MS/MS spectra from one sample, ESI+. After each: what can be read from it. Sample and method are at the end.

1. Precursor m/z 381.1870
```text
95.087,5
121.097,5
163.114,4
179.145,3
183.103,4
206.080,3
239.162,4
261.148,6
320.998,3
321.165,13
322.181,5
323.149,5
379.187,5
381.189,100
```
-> Tentative composition C18H30NaO7+. This scan alone may not settle the call. Retention time: 4.8 min.

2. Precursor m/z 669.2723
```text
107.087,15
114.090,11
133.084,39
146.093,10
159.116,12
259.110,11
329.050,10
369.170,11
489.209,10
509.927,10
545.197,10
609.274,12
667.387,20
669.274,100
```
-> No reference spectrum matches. No formula scored well. Mass differences fit C6H12O6 to 489.209. Small ions: 159.116 C12H15+. Retention time: 4.8 min.

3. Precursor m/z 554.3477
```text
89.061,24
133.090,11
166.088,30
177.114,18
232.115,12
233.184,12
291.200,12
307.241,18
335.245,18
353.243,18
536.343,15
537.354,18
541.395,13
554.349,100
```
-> The ion is C33H48NO6+. This scan alone may not settle the call. Retention time: 4.8 min.

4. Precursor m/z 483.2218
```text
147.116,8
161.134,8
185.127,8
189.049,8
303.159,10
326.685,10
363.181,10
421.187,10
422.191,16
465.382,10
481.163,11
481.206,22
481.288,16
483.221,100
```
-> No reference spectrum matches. No formula scored well. Mass differences fit C6H12O6 to 303.159. Small ions: 147.116 C11H15+. Retention time: 4.8 min.

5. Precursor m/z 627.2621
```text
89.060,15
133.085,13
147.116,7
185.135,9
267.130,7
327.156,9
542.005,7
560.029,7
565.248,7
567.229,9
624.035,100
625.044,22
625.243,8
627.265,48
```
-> Tentative composition C26H47N2O11S2+. This spectrum alone may not be enough to confirm it. Much of the strong signal is not assigned to this ion. Retention time: 4.9 min.

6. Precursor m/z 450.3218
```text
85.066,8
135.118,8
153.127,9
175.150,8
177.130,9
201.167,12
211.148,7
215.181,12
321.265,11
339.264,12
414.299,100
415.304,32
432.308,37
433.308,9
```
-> Ion C26H44NO5+, likely [M+H]+ of C26H43NO5; structure open. Class: Steroids and steroid derivatives. Retention time: 4.9 min.
Annotated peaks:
m/z 153.127 C10H17O+
m/z 211.148 C16H19+
m/z 321.265 C17H37O5+
m/z 414.299 C26H40NO3+
m/z 432.308 C26H42NO4+
Candidates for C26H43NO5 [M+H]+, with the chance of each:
glycodeoxycholic acid, CC(CCC(=O)NCC(=O)O)C1CCC2C3CCC4CC(O)CCC4(C)C3CC(O)C12C: 27%
Glycohyodeoxycholic acid, CC(CCC(=O)NCC(=O)O)C1CCC2C3CC(O)C4CC(O)CCC4(C)C3CCC12C: 5%
other: 68%

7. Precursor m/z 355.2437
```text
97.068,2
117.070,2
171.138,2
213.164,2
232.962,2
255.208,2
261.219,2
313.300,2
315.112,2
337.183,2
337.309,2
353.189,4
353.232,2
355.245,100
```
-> The ion is C18H36NaO5+. This ion alone may not settle the call. Retention time: 4.9 min.

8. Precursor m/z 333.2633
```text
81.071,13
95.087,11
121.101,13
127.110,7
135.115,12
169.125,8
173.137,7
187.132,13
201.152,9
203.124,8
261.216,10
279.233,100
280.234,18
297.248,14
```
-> Ion C18H37O5+, likely [M+H]+ of C18H36O5; structure open. This scan alone may not settle the call. Retention time: 4.9 min.
Annotated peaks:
m/z 121.101 C9H13+
m/z 187.132 C10H19O3+
m/z 279.233 C18H31O2+

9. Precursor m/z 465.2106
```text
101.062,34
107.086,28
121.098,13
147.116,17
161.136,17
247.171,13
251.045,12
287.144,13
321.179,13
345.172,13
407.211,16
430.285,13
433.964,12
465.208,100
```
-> Tentative composition C22H34NaO9+. This scan alone may not settle the call. Retention time: 4.9 min.

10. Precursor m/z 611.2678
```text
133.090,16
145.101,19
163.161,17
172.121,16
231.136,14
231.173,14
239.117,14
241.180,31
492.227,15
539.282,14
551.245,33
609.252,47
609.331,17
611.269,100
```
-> Tentative composition C28H44NaO13+. Retention time: 4.9 min.

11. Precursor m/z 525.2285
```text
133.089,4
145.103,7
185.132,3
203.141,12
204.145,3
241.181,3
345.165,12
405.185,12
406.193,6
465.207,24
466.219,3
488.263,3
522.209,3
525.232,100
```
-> Ion C24H38NaO11+, likely [M+Na]+ of C24H38O11; structure open. This scan alone may not settle the call. Retention time: 4.9 min.
Annotated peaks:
m/z 185.132 C14H17+
m/z 203.141 C12H20NaO+
m/z 241.181 C14H25O3+
m/z 345.165 C18H26NaO5+
m/z 405.185 C20H30NaO7+
m/z 465.207 C22H34NaO9+
m/z 466.219 C24H34O9+•
m/z 525.232 C24H38NaO11+ (precursor)

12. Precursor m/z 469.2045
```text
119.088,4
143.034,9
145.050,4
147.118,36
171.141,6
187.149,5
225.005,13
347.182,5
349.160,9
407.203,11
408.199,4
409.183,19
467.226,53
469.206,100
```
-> Tentative composition C21H34NaO10+. This scan alone may not settle the call. Retention time: 5.0 min.

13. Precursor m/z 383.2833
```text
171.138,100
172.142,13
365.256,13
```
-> Ion C18H40NO7+, likely [M+NH4]+ of C18H36O7; structure open. What was isolated is the M+1 isotope of that ion. Retention time: 5.0 min.

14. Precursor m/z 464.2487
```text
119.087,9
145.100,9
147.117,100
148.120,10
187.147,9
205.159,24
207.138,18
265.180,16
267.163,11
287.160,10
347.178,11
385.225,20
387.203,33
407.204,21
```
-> Tentative composition C21H38NO10+. Retention time: 5.0 min.
Annotated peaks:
m/z 145.100 C11H13+
m/z 147.117 C11H15+
m/z 187.147 C14H19+
m/z 205.159 C14H21O+
m/z 207.138 C13H19O2+
m/z 265.180 C16H25O3+
m/z 267.163 C18H21NO+•

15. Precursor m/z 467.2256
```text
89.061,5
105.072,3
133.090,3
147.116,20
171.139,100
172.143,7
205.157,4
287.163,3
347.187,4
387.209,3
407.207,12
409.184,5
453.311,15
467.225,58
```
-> Tentative composition C22H36NaO9+. This scan alone may not settle the call. Retention time: 5.0 min.

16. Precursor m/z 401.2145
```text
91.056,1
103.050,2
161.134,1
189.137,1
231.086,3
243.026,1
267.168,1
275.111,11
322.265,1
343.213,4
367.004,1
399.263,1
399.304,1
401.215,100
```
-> Ion C18H34NaO8+, likely [M+Na]+ of C18H34O8; structure open. Class: Carboxylic acids and derivatives. This scan alone may not settle the call. Retention time: 5.0 min.
Annotated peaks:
m/z 231.086 C10H15O6+
m/z 343.213 C18H31O6+
m/z 401.215 C18H34NaO8+ (precursor)
Candidates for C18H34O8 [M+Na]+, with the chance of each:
CCCCCCCC(=O)OCCOCCOCCOCCOCC(=O)O: 44%
CCCCC(CC)C(=O)OCCOCCOCCOCCOCC(=O)O: 23%
other: 33%

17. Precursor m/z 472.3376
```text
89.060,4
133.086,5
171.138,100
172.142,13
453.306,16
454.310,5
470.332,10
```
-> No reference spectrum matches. Candidate ion formulas, none certain: C24H46N3O6+ 0.49. Small ions: 171.138 C10H19O2+. Retention time: 5.0 min.

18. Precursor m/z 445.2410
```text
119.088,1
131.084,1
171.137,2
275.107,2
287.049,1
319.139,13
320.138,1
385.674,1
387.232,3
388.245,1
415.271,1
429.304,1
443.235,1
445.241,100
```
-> Tentative composition C20H38NaO9+. This scan alone may not settle the call. Retention time: 5.1 min.
Annotated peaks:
m/z 171.137 C10H19O2+
m/z 319.139 C14H23O8+
m/z 387.232 C18H36NaO7+

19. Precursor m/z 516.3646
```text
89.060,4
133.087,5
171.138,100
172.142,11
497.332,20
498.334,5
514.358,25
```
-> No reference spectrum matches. Candidate ion formulas, none certain: C26H50N3O7+ 0.20. Small ions: 171.138 C10H19O2+. Retention time: 5.1 min.

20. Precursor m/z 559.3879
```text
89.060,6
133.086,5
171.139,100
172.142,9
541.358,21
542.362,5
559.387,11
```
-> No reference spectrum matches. No formula scored well. Small ions: 171.139 C10H19O2+, 89.060 C4H9O2+. Retention time: 5.1 min.

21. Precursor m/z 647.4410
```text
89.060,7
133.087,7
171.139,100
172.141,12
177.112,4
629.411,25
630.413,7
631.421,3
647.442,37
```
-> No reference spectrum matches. No formula scored well. Small ions: 171.139 C10H19O2+, 89.060 C4H9O2+. Retention time: 5.1 min.

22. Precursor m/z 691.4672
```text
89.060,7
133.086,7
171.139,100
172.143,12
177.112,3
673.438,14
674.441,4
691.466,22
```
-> Tentative composition C32H68NO14+. What was isolated is the M+1 isotope of that ion. Retention time: 5.1 min.

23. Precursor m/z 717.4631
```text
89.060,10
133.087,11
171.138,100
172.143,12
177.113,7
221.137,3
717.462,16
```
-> Likely CCCCCCCC(=O)OCCOCCOCCOCCOCCOCCOCCOCCOCCOCCOCCOCCOCCO (C34H68O15, [M+H]+). Class: Fatty Acyls. Retention time: 5.1 min.
Annotated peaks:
m/z 89.060 C4H9O2+
m/z 171.138 C10H19O2+
m/z 717.462 C34H69O15+ (precursor)
Candidates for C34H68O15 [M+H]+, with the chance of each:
CCCCCCCC(=O)OCCOCCOCCOCCOCCOCCOCCOCCOCCOCCOCCOCCOCCO: 75%
other: 25%

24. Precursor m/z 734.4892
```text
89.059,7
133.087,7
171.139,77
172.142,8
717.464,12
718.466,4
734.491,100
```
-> Likely CCCCCCCC(=O)OCCOCCOCCOCCOCCOCCOCCOCCOCCOCCOCCOCCOCCO (C34H68O15, [M+NH4]+). Class: Fatty Acyls. Retention time: 5.1 min.
Annotated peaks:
m/z 89.059 C4H9O2+
m/z 171.139 C10H19O2+
m/z 717.464 C34H69O15+
m/z 734.491 C34H72NO15+ (precursor)
Candidates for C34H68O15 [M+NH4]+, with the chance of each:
CCCCCCCC(=O)OCCOCCOCCOCCOCCOCCOCCOCCOCCOCCOCCOCCOCCO: 74%
CCCCC(CC)C(=O)OCCOCCOCCOCCOCCOCCOCCOCCOCCOCCOCCOCCOCCO: 4%
other: 22%

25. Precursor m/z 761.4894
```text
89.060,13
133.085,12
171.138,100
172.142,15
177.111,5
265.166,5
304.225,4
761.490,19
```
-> Tentatively CCCCCCCC(=O)OCCOCCOCCOCCOCCOCCOCCOCCOCCOCCOCCOCCOCCOCCO (C36H72O16, [M+H]+). Class: Fatty Acyls. Retention time: 5.1 min.
Annotated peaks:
m/z 89.060 C4H9O2+
m/z 171.138 C10H19O2+
m/z 761.490 C36H73O16+ (precursor)
Candidates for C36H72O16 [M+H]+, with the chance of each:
CCCCCCCC(=O)OCCOCCOCCOCCOCCOCCOCCOCCOCCOCCOCCOCCOCCOCCO: 68%
CCCCC(CC)C(=O)OCCOCCOCCOCCOCCOCCOCCOCCOCCOCCOCCOCCOCCOCCO: 6%
other: 26%

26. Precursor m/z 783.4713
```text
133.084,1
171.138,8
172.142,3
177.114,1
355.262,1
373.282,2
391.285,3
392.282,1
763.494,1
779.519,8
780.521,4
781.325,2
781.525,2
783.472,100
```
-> Tentative composition C36H72NaO16+. Retention time: 5.2 min.

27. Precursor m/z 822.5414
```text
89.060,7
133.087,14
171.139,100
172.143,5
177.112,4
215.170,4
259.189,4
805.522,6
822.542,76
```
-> Likely CCCCCCCC(=O)OCCOCCOCCOCCOCCOCCOCCOCCOCCOCCOCCOCCOCCOCCOCCO (C38H76O17, [M+NH4]+). Class: Fatty Acyls. Retention time: 5.2 min.
Annotated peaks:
m/z 89.060 C4H9O2+
m/z 171.139 C10H19O2+
m/z 822.542 C38H80NO17+ (precursor)
Candidates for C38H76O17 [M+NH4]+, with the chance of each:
CCCCCCCC(=O)OCCOCCOCCOCCOCCOCCOCCOCCOCCOCCOCCOCCOCCOCCOCCO: 71%
CCCCC(CC)C(=O)OCCOCCOCCOCCOCCOCCOCCOCCOCCOCCOCCOCCOCCOCCOCCO: 4%
other: 25%

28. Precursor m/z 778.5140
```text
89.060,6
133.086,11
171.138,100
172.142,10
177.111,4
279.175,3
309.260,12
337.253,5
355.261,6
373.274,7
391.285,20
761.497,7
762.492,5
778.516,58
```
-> Tentatively CCCCCCCC(=O)OCCOCCOCCOCCOCCOCCOCCOCCOCCOCCOCCOCCOCCOCCO (C36H72O16, [M+NH4]+). Class: Fatty Acyls. Retention time: 5.2 min.
Annotated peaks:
m/z 89.060 C4H9O2+
m/z 171.138 C10H19O2+
m/z 337.253 C24H33O+
m/z 355.261 C24H35O2+
m/z 373.274 C24H37O3+
m/z 391.285 C24H39O4+
m/z 778.516 C36H76NO16+ (precursor)
Candidates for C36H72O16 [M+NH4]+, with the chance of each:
CCCCCCCC(=O)OCCOCCOCCOCCOCCOCCOCCOCCOCCOCCOCCOCCOCCOCCO: 68%
CCCCC(CC)C(=O)OCCOCCOCCOCCOCCOCCOCCOCCOCCOCCOCCOCCOCCOCCO: 4%
other: 28%

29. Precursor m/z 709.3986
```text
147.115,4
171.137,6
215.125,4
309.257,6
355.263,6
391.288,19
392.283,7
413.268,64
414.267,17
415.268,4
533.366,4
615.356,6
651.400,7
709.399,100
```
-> Tentative composition C32H62NaO15+. This ion alone may not settle the call. Retention time: 5.2 min.

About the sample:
Species: Homo sapiens
Mass spectrometer: maXis impact HD
Sample: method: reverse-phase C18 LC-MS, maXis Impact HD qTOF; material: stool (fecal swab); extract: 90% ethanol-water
Project: American Gut Phase 1 - Metabolomics
